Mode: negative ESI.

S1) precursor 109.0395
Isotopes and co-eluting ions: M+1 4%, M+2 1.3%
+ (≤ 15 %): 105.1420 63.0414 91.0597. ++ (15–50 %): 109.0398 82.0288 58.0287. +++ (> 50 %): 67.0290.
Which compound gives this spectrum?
Mass differences fit HCN to 82.0288, C2H2O to 67.0290. Retention time: 89 s. Collision energy 40.

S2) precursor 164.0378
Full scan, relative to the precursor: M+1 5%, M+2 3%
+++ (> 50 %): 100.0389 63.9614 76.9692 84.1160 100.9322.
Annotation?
Tentative composition C5H10NO3S-. Some main peaks are unassigned, so the spectrum may be mixed. Retention time: 583 s. Collision energy 40.

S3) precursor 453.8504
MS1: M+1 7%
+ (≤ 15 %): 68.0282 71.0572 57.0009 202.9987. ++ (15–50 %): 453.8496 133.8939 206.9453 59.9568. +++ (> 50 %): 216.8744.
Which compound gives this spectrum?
Reads as inorganic or metal-containing ion. Estimated probability 0.65. Retention time: 1476 s. Collision energy 40.

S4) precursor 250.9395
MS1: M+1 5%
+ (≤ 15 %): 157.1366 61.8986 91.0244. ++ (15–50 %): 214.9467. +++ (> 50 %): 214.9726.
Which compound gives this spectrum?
Reads as inorganic or metal-containing ion. Estimated probability 0.65. Retention time: 1487 s. Collision energy 40.

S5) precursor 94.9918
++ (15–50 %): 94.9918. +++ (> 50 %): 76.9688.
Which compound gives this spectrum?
Reads as inorganic or metal-containing ion. Estimated probability 0.65. The spectrum may be mixed. Retention time: 1592 s. Collision energy 40.

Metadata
Acquired on: Thermo Q Exactive Orbitrap
Preparation in this study: DMEM plus 10% FBS, with or without 0.2 mM hydrogen peroxide for 30 min, frozen, extracted with methanol plus amino acid internal standards, dried, reconstituted. ZIC-pHILIC column, Q Exactive Orbitrap.
Run type: medium control
Material: DMEM with 10% fetal bovine serum
Run details: chromatography: HILIC; SeQuant ZIC-pHILIC 5um polymer, 150x2.1mm; group: VEH
Data set: Identifying a tryptophan derivative in hydrogen peroxide-treated cell culture medium
